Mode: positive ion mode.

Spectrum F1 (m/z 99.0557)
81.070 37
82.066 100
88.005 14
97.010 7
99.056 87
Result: The ion is C4H7N2O+. Possibly formed in the source. Some main peaks are unassigned, so the spectrum may be mixed. It comes off at 519 s.

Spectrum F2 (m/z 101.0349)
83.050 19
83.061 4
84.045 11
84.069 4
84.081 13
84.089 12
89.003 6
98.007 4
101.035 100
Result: Tentative composition C3H5N2O2+. This spectrum alone may not be enough to confirm it. It comes off at 513 s.

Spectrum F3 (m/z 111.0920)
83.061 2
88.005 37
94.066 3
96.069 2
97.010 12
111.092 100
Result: Tentative composition C6H11N2+. This scan alone may not settle the call. It comes off at 518 s.

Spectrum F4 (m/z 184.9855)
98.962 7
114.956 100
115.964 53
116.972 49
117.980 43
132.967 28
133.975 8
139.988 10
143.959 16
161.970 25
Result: Likely inorganic or metal-containing ion. Estimated probability 0.80. It comes off at 514 s.

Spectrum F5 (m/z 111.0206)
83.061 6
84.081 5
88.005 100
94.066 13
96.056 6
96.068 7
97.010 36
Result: Not annotated. It comes off at 523 s.

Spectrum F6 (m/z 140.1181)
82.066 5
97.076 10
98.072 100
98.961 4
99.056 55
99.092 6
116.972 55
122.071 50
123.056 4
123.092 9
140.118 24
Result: The ion is C7H14N3+. It comes off at 522 s.

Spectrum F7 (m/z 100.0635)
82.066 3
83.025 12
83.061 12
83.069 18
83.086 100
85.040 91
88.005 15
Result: Fragments with one fitting formula: 85.040 C3H5N2O+, 83.061 C4H7N2+. It comes off at 522 s.

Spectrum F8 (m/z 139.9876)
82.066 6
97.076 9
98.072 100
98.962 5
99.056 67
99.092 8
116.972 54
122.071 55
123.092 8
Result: Unassigned. It comes off at 522 s.

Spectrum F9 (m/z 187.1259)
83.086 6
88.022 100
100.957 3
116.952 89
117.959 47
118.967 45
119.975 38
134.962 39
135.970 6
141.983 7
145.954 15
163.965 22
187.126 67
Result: [M+H]+ of C9H18N2S; best candidate, uncertain: 3-cyclohexyl-1,1-dimethylthiourea, CN(C)C(=S)NC1CCCCC1. Some main peaks are unassigned, so the spectrum may be mixed. It comes off at 511 s.

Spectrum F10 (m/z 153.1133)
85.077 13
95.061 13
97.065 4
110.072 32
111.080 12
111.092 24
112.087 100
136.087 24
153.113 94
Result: The ion is C7H13N4+. This scan alone may not settle the call. Estimated probability 0.98. It comes off at 513 s.
Peaks:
- 85.077 C4H9N2+ loss of C3H4N2
- 95.061 C5H7N2+ loss of C2H6N2
- 110.072 C5H8N3+ loss of C2H5N
- 111.092 C6H11N2+ loss of CH2N2
- 112.087 C5H10N3+ loss of C2H3N
- 136.087 C7H10N3+ loss of NH3
- 153.113 precursor

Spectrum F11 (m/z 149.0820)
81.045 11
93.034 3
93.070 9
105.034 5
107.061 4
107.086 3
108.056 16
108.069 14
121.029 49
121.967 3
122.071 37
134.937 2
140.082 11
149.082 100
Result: The ion is C7H9N4+. Estimated probability 1.00. It comes off at 514 s.
Peaks:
- 81.045 C4H5N2+ loss of C3H4N2
- 107.061 C6H7N2+ loss of CH2N2
- 108.056 C5H6N3+ loss of C2H3N
- 108.069 C6H8N2+•
- 122.071 C6H8N3+ loss of HCN
- 149.082 precursor

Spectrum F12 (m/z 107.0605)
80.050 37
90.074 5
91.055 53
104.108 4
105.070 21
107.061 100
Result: Tentative composition C6H7N2+. Possibly formed in the source. It comes off at 520 s.

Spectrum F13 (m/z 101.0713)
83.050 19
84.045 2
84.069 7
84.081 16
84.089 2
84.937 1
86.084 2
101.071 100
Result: Fragments with one fitting formula: 84.045 C4H6NO+. It comes off at 523 s.

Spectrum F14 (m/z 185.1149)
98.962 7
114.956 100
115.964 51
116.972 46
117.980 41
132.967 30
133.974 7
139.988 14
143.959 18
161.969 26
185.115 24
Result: Likely inorganic or metal-containing ion. Estimated probability 0.80. It comes off at 512 s.

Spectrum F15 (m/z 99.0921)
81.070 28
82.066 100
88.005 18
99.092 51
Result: Tentative composition C5H11N2+. Estimated probability 0.67. It comes off at 517 s.
Peaks:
- 82.066 C5H8N+ loss of NH3
- 99.092 precursor

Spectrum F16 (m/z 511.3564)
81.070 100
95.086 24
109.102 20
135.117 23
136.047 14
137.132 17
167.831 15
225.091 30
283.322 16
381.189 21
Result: Tentative composition C36H47O2+. Estimated probability 0.71. It comes off at 514 s.
Candidates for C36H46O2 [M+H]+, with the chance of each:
- CC(C)=CCCC(C)=CCCC(C)=CCCC(C)=CCC12C(=O)c3ccccc3C(=O)C1(C)C1C=CC2C1 0.17
- none of these 0.83
Peaks:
- 81.070 C6H9+
- 95.086 C7H11+
- 109.102 C8H13+
- 135.117 C10H15+
- 137.132 C10H17+
- 225.091 C15H13O2+

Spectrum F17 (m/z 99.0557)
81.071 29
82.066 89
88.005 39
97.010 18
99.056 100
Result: The ion is C4H7N2O+. Possibly formed in the source. Some main peaks are unassigned, so the spectrum may be mixed. It comes off at 513 s.

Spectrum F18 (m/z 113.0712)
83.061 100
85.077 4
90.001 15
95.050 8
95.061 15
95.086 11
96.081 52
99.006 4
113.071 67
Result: Likely formula C5H8N2O ([M+H]+, ion C5H9N2O+). Estimated probability 0.85. It comes off at 514 s.
Candidates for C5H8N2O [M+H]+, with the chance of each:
- (1-methylpyrazol-4-yl)methanol, Cn1cc(CO)cn1 0.07
- 2H-pyrimidin-1-ylmethanol, OCN1C=CC=NC1 0.05
- (2-methylpyrazol-3-yl)methanol, Cn1nccc1CO 0.04
- (4-methylpyrazol-1-yl)methanol, Cc1cnn(CO)c1 0.04
- none of these 0.80
Peaks:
- 83.061 C4H7N2+ loss of CH2O
- 85.077 C4H9N2+ loss of CO
- 95.061 C5H7N2+ loss of H2O
- 113.071 precursor

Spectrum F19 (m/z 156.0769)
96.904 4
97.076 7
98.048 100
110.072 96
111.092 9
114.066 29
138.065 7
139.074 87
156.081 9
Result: Likely formula C6H9N3O2 ([M+H]+, ion C6H10N3O2+). Estimated probability 0.84. It comes off at 516 s.
Candidates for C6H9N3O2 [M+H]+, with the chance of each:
- 1-hydroxy-4-methoxy-6-methylpyrimidin-2-imine, COc1cc(C)n(O)c(=N)n1 0.10
- none of these 0.90
Peaks:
- 97.076 C5H9N2+ loss of CHNO2
- 110.072 C5H8N3+ loss of CH2O2
- 114.066 C4H8N3O+ loss of C2H2O
- 139.074 C6H9N3O+•

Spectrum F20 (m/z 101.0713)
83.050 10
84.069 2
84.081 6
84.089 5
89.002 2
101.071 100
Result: Unassigned. It comes off at 511 s.

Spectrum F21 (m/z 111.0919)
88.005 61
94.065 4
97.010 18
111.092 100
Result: Tentative composition C6H11N2+. This scan alone may not settle the call. It comes off at 513 s.

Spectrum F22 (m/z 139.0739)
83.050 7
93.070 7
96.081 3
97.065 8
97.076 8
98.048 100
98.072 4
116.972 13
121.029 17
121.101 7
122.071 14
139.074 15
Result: Fragments with one fitting formula: 122.071 C6H8N3+, 97.076 C5H9N2+, 93.070 C7H9+, 83.050 C5H7O+. It comes off at 521 s.

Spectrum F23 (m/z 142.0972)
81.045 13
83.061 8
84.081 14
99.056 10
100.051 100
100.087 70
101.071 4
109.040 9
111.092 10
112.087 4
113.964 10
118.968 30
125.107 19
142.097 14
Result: Likely formula C6H11N3O ([M+H]+, ion C6H12N3O+). Estimated probability 0.85. It comes off at 519 s.
Peaks:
- 81.045 C4H5N2+ loss of C2H7NO
- 83.061 C4H7N2+ loss of C2H5NO
- 84.081 C5H10N+ loss of CH2N2O
- 99.056 C4H7N2O+ loss of C2H5N
- 100.051 C3H6N3O+ loss of C3H6
- 100.087 C4H10N3+ loss of C2H2O
- 101.071 C4H9N2O+ loss of C2H3N
- 142.097 precursor

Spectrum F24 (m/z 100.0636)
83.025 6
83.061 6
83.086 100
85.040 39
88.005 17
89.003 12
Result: Fragments with one fitting formula: 85.040 C3H5N2O+, 83.061 C4H7N2+. It comes off at 515 s.

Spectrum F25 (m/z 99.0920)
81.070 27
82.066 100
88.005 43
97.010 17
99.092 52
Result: Tentative composition C5H11N2+. Estimated probability 0.67. It comes off at 510 s.
Peaks:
- 82.066 C5H8N+ loss of NH3
- 99.092 precursor

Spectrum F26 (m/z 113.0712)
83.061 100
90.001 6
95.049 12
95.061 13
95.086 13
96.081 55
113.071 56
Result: Likely formula C5H8N2O ([M+H]+, ion C5H9N2O+). Estimated probability 0.85. It comes off at 521 s.
Candidates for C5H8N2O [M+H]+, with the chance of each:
- (1-methylpyrazol-4-yl)methanol, Cn1cc(CO)cn1 0.07
- 2H-pyrimidin-1-ylmethanol, OCN1C=CC=NC1 0.05
- (2-methylpyrazol-3-yl)methanol, Cn1nccc1CO 0.04
- (4-methylpyrazol-1-yl)methanol, Cc1cnn(CO)c1 0.04
- none of these 0.80
Peaks:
- 83.061 C4H7N2+ loss of CH2O
- 95.061 C5H7N2+ loss of H2O
- 113.071 precursor

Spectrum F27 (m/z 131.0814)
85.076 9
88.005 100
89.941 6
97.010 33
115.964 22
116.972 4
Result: Tentative composition C5H11N2O2+. Some main peaks are unassigned, so the spectrum may be mixed. It comes off at 510 s.

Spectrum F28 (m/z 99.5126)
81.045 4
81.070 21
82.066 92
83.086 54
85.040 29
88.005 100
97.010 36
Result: Not annotated. It comes off at 513 s.

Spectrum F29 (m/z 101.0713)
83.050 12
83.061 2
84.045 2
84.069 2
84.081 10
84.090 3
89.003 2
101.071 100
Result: Tentative composition C4H9N2O+. This spectrum alone may not be enough to confirm it. It comes off at 517 s.

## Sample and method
Sample origin: Streptomyces albus
MS platform: Q Exactive
Preparation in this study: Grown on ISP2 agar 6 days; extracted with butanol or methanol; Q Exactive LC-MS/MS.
Sample: medium: ISP2 agar; time: 6 days; strain: J1074
Title: Streptomyces albus J1074
